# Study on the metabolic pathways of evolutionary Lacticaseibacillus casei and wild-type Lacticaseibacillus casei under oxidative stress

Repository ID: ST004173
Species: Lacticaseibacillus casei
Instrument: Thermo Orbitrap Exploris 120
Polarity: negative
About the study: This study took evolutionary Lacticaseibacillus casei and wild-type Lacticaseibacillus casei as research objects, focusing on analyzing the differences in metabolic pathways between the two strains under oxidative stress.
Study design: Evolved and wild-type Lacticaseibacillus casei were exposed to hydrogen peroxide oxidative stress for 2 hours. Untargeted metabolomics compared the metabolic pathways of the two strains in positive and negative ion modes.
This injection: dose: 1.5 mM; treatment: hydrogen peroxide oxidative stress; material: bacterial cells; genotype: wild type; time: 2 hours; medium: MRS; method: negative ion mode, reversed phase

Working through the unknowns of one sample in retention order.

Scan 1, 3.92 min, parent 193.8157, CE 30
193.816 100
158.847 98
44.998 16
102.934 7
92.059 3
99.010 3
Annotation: Likely inorganic or metal-containing ion. (p = 0.80)

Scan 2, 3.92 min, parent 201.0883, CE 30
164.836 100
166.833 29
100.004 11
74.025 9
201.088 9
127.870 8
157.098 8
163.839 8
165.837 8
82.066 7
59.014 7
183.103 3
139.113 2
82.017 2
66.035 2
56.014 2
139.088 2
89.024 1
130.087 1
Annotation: C8H13N2O4-; most likely C8H14N2O4 as [M-H]-. No structure assigned. Much of the strong signal is not assigned to this ion. The spectrum may be mixed.

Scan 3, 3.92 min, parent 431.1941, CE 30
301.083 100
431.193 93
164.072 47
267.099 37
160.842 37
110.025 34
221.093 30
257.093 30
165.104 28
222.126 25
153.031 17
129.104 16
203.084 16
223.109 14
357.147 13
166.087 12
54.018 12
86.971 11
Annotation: Ion formula probably C21H27N4O6-. (p = 0.54).
Assigned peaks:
- 110.025 C5H4NO2-
- 129.104 C6H13N2O-
- 153.031 C6H5N2O3-
- 164.072 C9H10NO2-
- 165.104 C9H13N2O-
- 166.087 C9H12NO2-
- 203.084 C11H11N2O2-
- 221.093 C11H13N2O3-
- 222.126 C11H16N3O2-
- 223.109 C11H15N2O3-
- 257.093 C14H13N2O3-
- 267.099 C12H15N2O5-
- 301.083 C15H13N2O5-
- 431.193 precursor

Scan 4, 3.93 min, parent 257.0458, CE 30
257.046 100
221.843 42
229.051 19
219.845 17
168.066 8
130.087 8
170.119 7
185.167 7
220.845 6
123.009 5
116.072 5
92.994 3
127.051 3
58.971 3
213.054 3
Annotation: C14H9O5-; most likely C14H10O5 as [M-H]-. No structure assigned.

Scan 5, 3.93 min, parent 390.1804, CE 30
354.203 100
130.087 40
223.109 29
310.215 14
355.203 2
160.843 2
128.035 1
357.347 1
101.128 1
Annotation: C17H29ClN3O5-; most likely C17H29N3O5 as [M+Cl]-. No structure assigned. (p = 0.78).
Assigned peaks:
- 130.087 C6H12NO2-
- 223.109 C11H15N2O3-
- 310.215 C16H28N3O3- (CHClO2 lost)
- 354.203 C17H28N3O5- (HCl lost)

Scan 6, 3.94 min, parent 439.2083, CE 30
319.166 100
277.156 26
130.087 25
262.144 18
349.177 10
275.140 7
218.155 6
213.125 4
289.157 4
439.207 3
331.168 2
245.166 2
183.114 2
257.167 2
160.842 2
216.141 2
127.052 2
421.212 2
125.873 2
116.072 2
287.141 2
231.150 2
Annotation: Formula candidates: C21H31N2O8- (82% of fragment height). Top candidate: [M-H]- of C21H32N2O8. Assuming C21H31N2O8-: fragment formulas: 349.177 C18H25N2O5-, 319.166 C17H23N2O4-, 289.157 C16H21N2O3-, 277.156 C15H21N2O3-, 275.140 C15H19N2O3-, 262.144 C15H20NO3-, 218.155 C14H20NO-, 213.125 C10H17N2O3-, 130.087 C6H12NO2-. Mass differences fit C6H10O5 to 277.156.

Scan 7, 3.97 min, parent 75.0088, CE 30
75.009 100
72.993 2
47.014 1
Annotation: Ion formula C2H3O3-; adduct and structure open. May be an in-source fragment.

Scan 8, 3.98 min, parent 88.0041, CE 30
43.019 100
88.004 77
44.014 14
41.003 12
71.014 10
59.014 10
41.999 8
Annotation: Mass differences fit CO2 to 44.014. Low-mass fragments fit 41.003 C2HO-.
